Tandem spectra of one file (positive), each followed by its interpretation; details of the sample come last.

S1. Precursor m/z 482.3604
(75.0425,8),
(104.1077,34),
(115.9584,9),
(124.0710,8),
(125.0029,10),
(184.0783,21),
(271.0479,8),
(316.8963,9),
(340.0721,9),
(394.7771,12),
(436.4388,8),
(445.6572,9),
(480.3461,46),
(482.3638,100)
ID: Best ion formula, uncertain: C29H49NNaO3+. This ion alone may not settle the call. RT = 4.4 min

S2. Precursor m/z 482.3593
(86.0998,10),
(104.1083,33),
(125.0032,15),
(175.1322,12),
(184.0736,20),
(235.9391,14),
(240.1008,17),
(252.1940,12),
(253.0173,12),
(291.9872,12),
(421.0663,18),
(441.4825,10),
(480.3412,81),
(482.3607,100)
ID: Best ion formula, uncertain: C29H49NNaO3+. This ion alone may not settle the call. RT = 4.4 min

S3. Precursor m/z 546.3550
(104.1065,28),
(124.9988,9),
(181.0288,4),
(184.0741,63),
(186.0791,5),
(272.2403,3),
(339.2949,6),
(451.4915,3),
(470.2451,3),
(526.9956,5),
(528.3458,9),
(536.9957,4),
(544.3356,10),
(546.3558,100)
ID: C28H53NO7P+; most likely C28H52NO7P as [M+H]+. No structure assigned. Class: Glycerophospholipids. A better scan would help confirm this. RT = 4.2 min.
Assigned peaks: 104.1065 = C5H14NO+ | 184.0741 = C5H15NO4P+ | 528.3458 = C28H51NO6P+ (loss of H2O) | 546.3558 = precursor

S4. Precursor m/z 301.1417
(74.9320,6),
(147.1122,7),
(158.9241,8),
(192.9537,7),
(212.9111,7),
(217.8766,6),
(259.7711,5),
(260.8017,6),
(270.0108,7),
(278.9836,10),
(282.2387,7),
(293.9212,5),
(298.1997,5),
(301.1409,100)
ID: Best ion formula, uncertain: C16H22NaO4+. A better scan would help confirm this. RT = 4.7 min

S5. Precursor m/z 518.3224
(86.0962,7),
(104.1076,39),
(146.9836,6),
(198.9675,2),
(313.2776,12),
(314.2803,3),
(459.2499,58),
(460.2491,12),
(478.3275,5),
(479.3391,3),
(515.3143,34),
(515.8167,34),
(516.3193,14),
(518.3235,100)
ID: Probably LPC 16:0, C24H50NO7P, as [M+Na]+. RT = 4.1 min.
Assigned peaks: 86.0962 = C5H12N+ | 104.1076 = C5H14NO+ | 146.9836 = C4H4O4P+ | 313.2776 = C22H35N+• | 459.2499 = C21H41NaO7P+ (loss of C3H9N) | 518.3235 = precursor

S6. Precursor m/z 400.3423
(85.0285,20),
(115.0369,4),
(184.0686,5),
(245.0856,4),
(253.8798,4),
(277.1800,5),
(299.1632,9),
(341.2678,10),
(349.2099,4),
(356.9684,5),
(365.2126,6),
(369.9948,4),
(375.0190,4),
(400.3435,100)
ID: Ion formula C23H46NO4+; adduct and structure open. RT = 4.5 min

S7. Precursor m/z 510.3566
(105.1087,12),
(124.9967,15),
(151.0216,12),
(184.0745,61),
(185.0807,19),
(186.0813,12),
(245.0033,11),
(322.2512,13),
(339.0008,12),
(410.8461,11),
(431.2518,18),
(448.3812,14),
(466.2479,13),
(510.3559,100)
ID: C25H53NO7P+; most likely C25H52NO7P as [M+H]+. No structure assigned. RT = 4.4 min

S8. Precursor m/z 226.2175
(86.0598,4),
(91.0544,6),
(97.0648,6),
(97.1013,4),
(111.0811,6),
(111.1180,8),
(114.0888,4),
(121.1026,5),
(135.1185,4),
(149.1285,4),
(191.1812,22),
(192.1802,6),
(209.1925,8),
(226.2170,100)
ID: C14H28NO+; most likely C14H27NO as [M+H]+. No structure assigned. RT = 4.1 min.
Assigned peaks: 86.0598 = C4H8NO+ (loss of C10H20) | 91.0544 = C7H7+ (loss of C7H21NO) | 97.0648 = C6H9O+ (loss of C8H19N) | 97.1013 = C7H13+ (loss of C7H15NO) | 111.0811 = C7H11O+ (loss of C7H17N) | 111.1180 = C8H15+ (loss of C6H13NO) | 121.1026 = C9H13+ (loss of C5H15NO) | 191.1812 = C14H23+ (loss of H2O + NH3) | 226.2170 = precursor

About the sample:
Organism: Mus musculus
Mass spectrometer: maXis
Study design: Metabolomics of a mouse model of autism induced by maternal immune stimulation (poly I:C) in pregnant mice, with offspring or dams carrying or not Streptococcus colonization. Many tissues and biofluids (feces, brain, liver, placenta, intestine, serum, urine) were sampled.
Treatment: saline, no Streptococcus
Material: serum
Title: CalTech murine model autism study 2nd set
